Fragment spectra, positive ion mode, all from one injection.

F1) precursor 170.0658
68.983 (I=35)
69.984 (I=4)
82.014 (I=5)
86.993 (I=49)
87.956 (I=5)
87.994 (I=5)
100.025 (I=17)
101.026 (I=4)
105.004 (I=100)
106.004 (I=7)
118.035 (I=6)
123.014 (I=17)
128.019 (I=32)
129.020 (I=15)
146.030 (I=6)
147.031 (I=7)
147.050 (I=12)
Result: Reads as magnesium adduct ion (MgC6H12NO3+). It comes off at 301 s.

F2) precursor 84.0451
53.003 (I=100) (C3HO+ (loss of CH5N))
53.998 (I=14) (C2NO+ (loss of C2H6))
54.011 (I=6)
56.050 (I=11) (C3H6N+ (loss of CO))
67.990 (I=23)
84.045 (I=45) (C4H6NO+ precursor)
Result: Ion C4H6NO+, likely [M+H]+ of C4H5NO; structure open. It comes off at 297 s.

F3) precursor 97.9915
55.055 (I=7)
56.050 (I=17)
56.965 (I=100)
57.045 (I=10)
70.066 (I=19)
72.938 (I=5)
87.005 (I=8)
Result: Not annotated. It comes off at 303 s.

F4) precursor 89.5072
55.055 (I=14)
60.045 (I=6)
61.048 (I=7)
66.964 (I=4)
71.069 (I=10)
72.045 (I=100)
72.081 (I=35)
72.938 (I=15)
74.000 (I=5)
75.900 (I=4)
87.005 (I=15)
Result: Unknown. It comes off at 294 s.

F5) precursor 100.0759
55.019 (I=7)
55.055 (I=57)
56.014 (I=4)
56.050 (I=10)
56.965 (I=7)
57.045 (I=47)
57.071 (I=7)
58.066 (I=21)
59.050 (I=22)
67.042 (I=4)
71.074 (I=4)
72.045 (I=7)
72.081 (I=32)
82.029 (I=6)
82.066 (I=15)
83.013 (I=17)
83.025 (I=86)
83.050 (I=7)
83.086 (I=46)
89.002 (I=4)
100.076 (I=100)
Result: Ion formula probably C5H10NO+. It comes off at 293 s.

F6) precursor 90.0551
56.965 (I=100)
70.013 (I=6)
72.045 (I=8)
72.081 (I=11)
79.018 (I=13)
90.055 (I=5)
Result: Ion formula probably C3H8NO2+. Some main peaks are unassigned, so the spectrum may be mixed. It comes off at 309 s.

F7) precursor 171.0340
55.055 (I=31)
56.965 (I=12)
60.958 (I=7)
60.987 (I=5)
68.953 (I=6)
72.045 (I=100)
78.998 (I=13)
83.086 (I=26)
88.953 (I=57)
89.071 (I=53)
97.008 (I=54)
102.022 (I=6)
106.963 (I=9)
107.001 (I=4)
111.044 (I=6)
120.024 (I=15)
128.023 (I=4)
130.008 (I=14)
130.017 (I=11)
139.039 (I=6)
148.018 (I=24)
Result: By mass alone: 111.044 C6H7O2+, 55.055 C4H7+. It comes off at 293 s.

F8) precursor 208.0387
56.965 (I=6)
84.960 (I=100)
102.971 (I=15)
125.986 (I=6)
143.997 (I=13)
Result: Reads as inorganic or metal-containing ion. It comes off at 304 s.

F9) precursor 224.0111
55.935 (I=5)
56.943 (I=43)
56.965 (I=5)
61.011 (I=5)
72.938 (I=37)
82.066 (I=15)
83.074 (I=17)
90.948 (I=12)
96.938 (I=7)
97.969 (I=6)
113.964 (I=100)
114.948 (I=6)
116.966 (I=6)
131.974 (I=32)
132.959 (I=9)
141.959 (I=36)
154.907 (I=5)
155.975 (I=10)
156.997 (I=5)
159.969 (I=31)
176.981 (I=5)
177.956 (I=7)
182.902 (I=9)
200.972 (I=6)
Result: Reads as inorganic or metal-containing ion. It comes off at 299 s.

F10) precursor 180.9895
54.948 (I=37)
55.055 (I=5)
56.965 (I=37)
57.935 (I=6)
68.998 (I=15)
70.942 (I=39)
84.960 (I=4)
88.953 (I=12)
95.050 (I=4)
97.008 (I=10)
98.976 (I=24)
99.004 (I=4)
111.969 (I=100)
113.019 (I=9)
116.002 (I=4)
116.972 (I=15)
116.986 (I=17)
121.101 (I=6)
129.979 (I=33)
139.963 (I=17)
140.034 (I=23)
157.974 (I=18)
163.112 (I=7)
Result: Reads as inorganic or metal-containing ion. A better scan would help confirm this. It comes off at 294 s.

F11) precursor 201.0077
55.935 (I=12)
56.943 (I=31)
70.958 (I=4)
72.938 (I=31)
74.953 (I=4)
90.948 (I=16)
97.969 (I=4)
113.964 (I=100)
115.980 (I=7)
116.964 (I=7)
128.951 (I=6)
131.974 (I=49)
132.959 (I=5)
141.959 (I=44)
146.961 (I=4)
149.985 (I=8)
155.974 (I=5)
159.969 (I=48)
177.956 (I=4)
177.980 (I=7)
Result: Reads as inorganic or metal-containing ion. It comes off at 305 s.

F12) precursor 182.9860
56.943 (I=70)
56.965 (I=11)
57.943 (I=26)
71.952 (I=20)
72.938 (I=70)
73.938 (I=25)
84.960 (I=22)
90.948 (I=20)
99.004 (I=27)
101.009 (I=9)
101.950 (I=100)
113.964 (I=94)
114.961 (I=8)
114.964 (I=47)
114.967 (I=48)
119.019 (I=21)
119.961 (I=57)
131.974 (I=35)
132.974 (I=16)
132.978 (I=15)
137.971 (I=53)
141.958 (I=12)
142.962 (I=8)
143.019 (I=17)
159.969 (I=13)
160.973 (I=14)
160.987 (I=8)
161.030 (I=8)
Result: Reads as inorganic or metal-containing ion. It comes off at 300 s.

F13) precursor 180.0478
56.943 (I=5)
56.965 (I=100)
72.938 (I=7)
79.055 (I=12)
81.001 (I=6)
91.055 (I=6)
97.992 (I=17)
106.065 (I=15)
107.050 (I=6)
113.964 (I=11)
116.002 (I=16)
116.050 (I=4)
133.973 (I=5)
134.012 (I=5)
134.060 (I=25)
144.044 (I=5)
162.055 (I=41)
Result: By mass alone: 107.050 C7H7O+, 106.065 C7H8N+, 91.055 C7H7+, 79.055 C6H7+. It comes off at 300 s.

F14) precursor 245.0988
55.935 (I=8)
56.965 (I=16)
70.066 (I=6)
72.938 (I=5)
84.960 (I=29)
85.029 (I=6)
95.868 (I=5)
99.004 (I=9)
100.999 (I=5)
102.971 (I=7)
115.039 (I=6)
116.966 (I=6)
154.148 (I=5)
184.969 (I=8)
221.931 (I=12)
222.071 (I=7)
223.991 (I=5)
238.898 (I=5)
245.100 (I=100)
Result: Not annotated. It comes off at 300 s.

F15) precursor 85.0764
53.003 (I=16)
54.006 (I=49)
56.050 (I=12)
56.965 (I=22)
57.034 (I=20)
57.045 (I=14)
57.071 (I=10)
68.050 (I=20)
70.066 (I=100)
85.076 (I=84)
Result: Ion C4H9N2+, likely [M+H]+ of C4H8N2; structure open. It comes off at 292 s.

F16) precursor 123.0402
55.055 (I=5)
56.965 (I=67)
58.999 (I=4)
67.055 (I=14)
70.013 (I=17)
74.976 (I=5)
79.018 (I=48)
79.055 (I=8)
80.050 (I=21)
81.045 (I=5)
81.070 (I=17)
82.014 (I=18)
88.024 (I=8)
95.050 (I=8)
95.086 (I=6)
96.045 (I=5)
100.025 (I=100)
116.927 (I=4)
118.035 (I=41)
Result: Reads as magnesium adduct ion (MgC4H7N2O+). A better scan would help confirm this. It comes off at 296 s.

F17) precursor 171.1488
55.055 (I=30) (C4H7+ (loss of C5H12N2O))
56.965 (I=6)
60.958 (I=7)
68.953 (I=7)
72.045 (I=100) (C3H6NO+ (loss of C6H13N))
78.998 (I=6)
83.086 (I=22) (C6H11+ (loss of C3H8N2O))
88.953 (I=35)
89.071 (I=46) (C3H9N2O+ (loss of C6H10))
97.008 (I=27)
106.004 (I=5)
106.963 (I=8)
108.071 (I=6)
111.044 (I=6)
120.024 (I=6)
125.098 (I=23)
130.008 (I=7)
130.017 (I=6)
139.039 (I=8)
148.018 (I=12)
171.149 (I=76) (C9H19N2O+ precursor)
Result: [M+H]+ of C9H18N2O; a weak lead is 3-Cyclohexyl-1,1-dimethylurea, CN(C)C(=O)NC1CCCCC1 or something close to it. It comes off at 307 s.
Ranked candidates for C9H18N2O [M+H]+: 3-Cyclohexyl-1,1-dimethylurea, CN(C)C(=O)NC1CCCCC1, p=0.25; not listed, p=0.75

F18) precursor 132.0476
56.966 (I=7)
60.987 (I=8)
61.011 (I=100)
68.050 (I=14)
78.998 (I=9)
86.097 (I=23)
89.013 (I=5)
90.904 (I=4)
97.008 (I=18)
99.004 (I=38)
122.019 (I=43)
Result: Ion formula probably C5H10NOS+. It comes off at 302 s.

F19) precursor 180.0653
56.943 (I=6)
56.965 (I=100)
72.938 (I=8)
79.055 (I=20) (C6H7+ (loss of C3H3NO3))
81.001 (I=4)
91.055 (I=8) (C7H7+ (loss of C2H3NO3))
97.992 (I=15)
106.065 (I=28) (C7H8N+ (loss of C2H2O3))
107.049 (I=12) (C7H7O+ (loss of C2H3NO2))
113.964 (I=10)
116.002 (I=14)
116.050 (I=7) (C8H6N+ (loss of CH2O2 + H2O))
120.045 (I=5) (C7H6NO+ (loss of C2H4O2))
134.012 (I=5)
134.060 (I=45) (C8H8NO+ (loss of CH2O2))
135.044 (I=5) (C8H7O2+ (loss of CH3NO))
138.034 (I=4)
144.044 (I=7) (C9H6NO+ (loss of 2 H2O))
162.055 (I=78) (C9H8NO2+ (loss of H2O))
180.066 (I=63) (C9H10NO3+ precursor)
Result: Composition C9H10NO3+; not identified further. Possibly formed in the source. It comes off at 302 s.

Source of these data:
Sample origin: Arabidopsis thaliana
Instrument: Q Exactive
Study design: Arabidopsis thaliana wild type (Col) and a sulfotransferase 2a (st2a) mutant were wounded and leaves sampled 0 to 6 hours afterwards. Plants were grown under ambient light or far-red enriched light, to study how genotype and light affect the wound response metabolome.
Extract: methanol-water (1:1)
Time: 6 h after wounding
Method: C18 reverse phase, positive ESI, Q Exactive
Treatment: wounding
Genotype: wild type (Col)
Material: leaves
Setting: far-red enriched light
Data set: Athaliana WT mutant 0-6h positive mode
Repository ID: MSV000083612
